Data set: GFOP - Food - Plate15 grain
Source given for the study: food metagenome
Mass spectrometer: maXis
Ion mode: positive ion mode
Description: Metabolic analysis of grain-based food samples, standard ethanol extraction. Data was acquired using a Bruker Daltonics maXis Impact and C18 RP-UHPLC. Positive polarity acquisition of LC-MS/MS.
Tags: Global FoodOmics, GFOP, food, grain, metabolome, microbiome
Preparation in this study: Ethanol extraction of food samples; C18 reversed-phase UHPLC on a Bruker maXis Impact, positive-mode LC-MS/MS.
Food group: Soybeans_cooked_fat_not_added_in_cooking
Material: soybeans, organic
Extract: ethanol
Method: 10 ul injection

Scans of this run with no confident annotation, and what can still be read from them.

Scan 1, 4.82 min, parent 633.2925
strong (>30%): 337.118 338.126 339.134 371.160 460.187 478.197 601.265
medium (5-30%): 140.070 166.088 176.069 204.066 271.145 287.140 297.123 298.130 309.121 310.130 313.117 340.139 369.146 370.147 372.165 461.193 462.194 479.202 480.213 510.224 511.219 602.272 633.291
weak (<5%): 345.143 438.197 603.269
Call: Tentatively C=CC1=C(C)C(Cc2[nH]c(C3c4[nH]c(CC5NC(=O)C(C)=C5CCO)c(C)c4C(=O)C3C(=O)OC)c(CCC(=O)O)c2C)NC1=O (C34H40N4O8, [M+H]+). Likely class: Tetrapyrroles and derivatives. Estimated probability 0.66.
Peak assignments: 140.070 = C7H10NO2+ | 166.088 = C9H12NO2+ | 204.066 = C11H10NO3+ | 271.145 = C16H19N2O2+ | 287.140 = C16H19N2O3+ | 298.130 = C14H20NO6+ | 309.121 = C13H17N4O5+ | 310.130 = C15H20NO6+ | 313.117 = C14H19NO7+• | 337.118 = C19H17N2O4+ | 338.126 = C16H20NO7+ | 339.134 = C19H19N2O4+ | 369.146 = C20H21N2O5+ | 371.160 = C20H23N2O5+ | 438.197 = C31H24N3+ | 460.187 = C26H26N3O5+ | 461.193 = C23H29N2O8+ | 480.213 = C26H30N3O6+ | 510.224 = C27H32N3O7+ | 511.219 = C26H31N4O7+ | 633.291 = C34H41N4O8+ precursor
Ranked candidates for C34H40N4O8 [M+H]+: C=CC1=C(C)C(Cc2[nH]c(C3c4[nH]c(CC5NC(=O)C(C)=C5CCO)c(C)c4C(=O)C3C(=O)OC)c(CCC(=O)O)c2C)NC1=O, p=0.66 | not listed, p=0.34

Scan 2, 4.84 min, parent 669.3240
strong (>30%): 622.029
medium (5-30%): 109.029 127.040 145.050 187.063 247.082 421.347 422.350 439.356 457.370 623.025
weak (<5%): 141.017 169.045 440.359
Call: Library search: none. No formula scored well. Fragments with one fitting formula: 127.040 C6H7O3+, 109.029 C6H5O2+.

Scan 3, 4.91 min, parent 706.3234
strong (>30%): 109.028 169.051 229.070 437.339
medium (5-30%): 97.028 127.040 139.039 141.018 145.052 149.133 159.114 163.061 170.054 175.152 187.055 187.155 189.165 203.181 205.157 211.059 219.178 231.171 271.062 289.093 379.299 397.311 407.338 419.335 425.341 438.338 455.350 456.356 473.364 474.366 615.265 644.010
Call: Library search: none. No formula scored well. Fragments with one fitting formula: 163.061 C6H11O5+, 149.133 C11H17+, 145.052 C7H5N4+, 139.039 C7H7O3+, 127.040 C6H7O3+, 109.028 C6H5O2+, 97.028 C5H5O2+.

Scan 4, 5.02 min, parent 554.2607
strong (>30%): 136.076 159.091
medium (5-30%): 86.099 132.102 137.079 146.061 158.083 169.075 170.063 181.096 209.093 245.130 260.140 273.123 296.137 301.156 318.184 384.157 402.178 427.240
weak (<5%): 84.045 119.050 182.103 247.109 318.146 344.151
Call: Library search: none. No formula scored well. Fragments with one fitting formula: 136.076 C8H10NO+, 132.102 C6H14NO2+.

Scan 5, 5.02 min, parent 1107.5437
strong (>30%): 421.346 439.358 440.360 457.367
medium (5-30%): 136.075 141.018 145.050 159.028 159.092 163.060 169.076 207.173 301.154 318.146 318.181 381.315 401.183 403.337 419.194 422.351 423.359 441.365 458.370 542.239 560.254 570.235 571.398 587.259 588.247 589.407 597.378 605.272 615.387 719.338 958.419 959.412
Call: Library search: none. No formula scored well. Fragments with one fitting formula: 159.092 C10H11N2+, 145.050 C6H9O4+.

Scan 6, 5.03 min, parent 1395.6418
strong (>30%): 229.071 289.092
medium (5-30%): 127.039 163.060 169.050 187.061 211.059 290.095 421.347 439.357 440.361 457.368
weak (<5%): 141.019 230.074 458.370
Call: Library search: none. No formula scored well. Fragments with one fitting formula: 163.060 C6H11O5+, 127.039 C6H7O3+.

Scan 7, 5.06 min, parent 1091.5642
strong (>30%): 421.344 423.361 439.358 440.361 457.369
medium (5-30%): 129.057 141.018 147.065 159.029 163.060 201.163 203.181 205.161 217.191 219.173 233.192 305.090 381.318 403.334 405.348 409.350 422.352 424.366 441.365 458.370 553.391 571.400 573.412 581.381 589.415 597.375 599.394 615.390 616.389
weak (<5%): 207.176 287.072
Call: Likely formula C53H86O23 ([M+H]+, ion C53H87O23+).

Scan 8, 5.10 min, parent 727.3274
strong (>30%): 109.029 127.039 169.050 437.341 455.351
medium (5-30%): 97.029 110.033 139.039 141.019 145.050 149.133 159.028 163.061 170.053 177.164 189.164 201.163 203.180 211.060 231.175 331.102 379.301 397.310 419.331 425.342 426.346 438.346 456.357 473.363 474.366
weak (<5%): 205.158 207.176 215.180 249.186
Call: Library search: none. No formula scored well. Fragments with one fitting formula: 163.061 C6H11O5+, 149.133 C11H17+, 145.050 C6H9O4+, 141.019 C6H5O4+, 139.039 C7H7O3+, 127.039 C6H7O3+, 109.029 C6H5O2+, 97.029 C5H5O2+.

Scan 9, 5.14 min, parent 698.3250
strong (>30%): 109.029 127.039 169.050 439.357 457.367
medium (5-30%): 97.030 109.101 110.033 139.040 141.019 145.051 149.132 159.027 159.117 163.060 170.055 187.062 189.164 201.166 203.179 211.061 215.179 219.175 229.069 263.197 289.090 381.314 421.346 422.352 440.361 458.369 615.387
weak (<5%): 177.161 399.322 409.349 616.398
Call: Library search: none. No formula scored well. Fragments with one fitting formula: 141.019 C6H5O4+, 139.040 C7H7O3+, 127.039 C6H7O3+, 109.101 C8H13+, 109.029 C6H5O2+.

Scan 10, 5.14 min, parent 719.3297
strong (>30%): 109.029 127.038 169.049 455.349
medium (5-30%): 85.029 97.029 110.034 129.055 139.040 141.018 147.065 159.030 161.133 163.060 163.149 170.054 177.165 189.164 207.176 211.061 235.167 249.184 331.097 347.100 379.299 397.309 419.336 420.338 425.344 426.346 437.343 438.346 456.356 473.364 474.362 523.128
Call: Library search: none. No formula scored well. Fragments with one fitting formula: 163.149 C12H19+, 161.133 C12H17+, 139.040 C7H7O3+, 129.055 C6H9O3+, 109.029 C6H5O2+, 97.029 C5H5O2+, 85.029 C4H5O2+.

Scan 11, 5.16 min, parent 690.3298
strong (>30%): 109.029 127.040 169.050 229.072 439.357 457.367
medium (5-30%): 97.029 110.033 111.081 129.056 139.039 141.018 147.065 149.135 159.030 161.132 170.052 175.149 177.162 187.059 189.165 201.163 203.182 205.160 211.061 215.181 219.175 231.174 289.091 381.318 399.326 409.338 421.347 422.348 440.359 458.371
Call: Tentative composition C40H44N5O6+. This ion alone may not settle the call. Estimated probability 0.59.
Peak assignments: 97.029 = C5H5O2+ | 109.029 = C6H5O2+ | 111.081 = C7H11O+ | 127.040 = C6H7O3+ | 129.056 = C6H9O3+ | 139.039 = C7H7O3+ | 141.018 = C6H5O4+ | 147.065 = C6H11O4+ | 169.050 = C8H9O4+ | 175.149 = C13H19+ | 187.059 = C6H9N3O4+• | 189.165 = C14H21+ | 205.160 = C14H21O+ | 215.181 = C16H23+ | 219.175 = C15H23O+ | 229.072 = C10H13O6+ | 231.174 = C16H23O+

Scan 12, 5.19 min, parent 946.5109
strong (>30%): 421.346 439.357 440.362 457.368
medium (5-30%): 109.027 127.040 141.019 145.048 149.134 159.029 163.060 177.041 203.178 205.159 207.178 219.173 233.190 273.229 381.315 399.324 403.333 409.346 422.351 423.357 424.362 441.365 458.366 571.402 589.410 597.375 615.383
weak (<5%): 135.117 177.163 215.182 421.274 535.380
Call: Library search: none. No formula scored well. Fragments with one fitting formula: 163.060 C6H11O5+, 159.029 C6H7O5+, 141.019 C6H5O4+.

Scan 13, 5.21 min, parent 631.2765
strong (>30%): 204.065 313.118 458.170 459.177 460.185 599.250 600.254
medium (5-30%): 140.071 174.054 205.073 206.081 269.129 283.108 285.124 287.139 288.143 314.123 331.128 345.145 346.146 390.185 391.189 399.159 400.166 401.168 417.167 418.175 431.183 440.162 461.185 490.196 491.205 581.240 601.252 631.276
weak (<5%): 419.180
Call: Tentatively C=CC1=C(C)C(=Cc2[nH]c(C3c4[nH]c(CC5NC(=O)C(C)=C5CCO)c(C)c4C(=O)C3C(=O)OC)c(CCC(=O)O)c2C)NC1=O (C34H38N4O8, [M+H]+). Likely class: Tetrapyrroles and derivatives. Estimated probability 0.67.
Peak assignments: 140.071 = C7H10NO2+ | 174.054 = C8H6N4O+• | 204.065 = C11H10NO3+ | 205.073 = C9H9N4O2+ | 269.129 = C16H17N2O2+ | 283.108 = C16H15N2O3+ | 285.124 = C16H17N2O3+ | 287.139 = C16H19N2O3+ | 313.118 = C14H19NO7+• | 345.145 = C18H21N2O5+ | 391.189 = C20H27N2O6+ | 400.166 = C24H22N3O3+ | 417.167 = C21H25N2O7+ | 418.175 = C21H26N2O7+• | 431.183 = C22H27N2O7+ | 440.162 = C26H22N3O4+ | 458.170 = C23H26N2O8+• | 459.177 = C23H27N2O8+ | 460.185 = C23H28N2O8+• | 581.240 = C33H33N4O6+ (loss of CH6O2) | 599.250 = C33H35N4O7+ (loss of CH4O) | 631.276 = C34H39N4O8+ precursor
Ranked candidates for C34H38N4O8 [M+H]+: C=CC1=C(C)C(=Cc2[nH]c(C3c4[nH]c(CC5NC(=O)C(C)=C5CCO)c(C)c4C(=O)C3C(=O)OC)c(CCC(=O)O)c2C)NC1=O, p=0.67 | C=CC1=C(C)C(c2[nH]c(C3c4[nH]c(Cc5[nH]c(C=O)c(C)c5CCO)c(C)c4C(=O)C3C(=O)OC)c(CCC(=O)O)c2C)NC1=O, p=0.04 | not listed, p=0.29

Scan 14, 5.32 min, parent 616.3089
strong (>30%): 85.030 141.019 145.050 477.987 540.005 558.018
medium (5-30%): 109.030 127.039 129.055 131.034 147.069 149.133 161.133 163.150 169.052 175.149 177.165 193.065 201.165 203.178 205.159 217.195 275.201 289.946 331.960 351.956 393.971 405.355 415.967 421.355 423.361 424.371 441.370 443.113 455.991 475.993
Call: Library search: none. No formula scored well. Fragments with one fitting formula: 161.133 C12H17+, 149.133 C11H17+, 141.019 C6H5O4+, 129.055 C6H9O3+, 127.039 C6H7O3+.

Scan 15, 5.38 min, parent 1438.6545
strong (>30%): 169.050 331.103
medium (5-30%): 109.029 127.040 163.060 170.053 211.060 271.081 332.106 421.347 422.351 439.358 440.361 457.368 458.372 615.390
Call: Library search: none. No formula scored well. Fragments with one fitting formula: 127.040 C6H7O3+, 109.029 C6H5O2+.

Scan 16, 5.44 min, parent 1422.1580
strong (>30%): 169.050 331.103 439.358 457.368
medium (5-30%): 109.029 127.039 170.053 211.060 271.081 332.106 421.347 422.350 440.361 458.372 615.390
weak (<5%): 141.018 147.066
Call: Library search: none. No formula scored well. Fragments with one fitting formula: 127.039 C6H7O3+, 109.029 C6H5O2+.
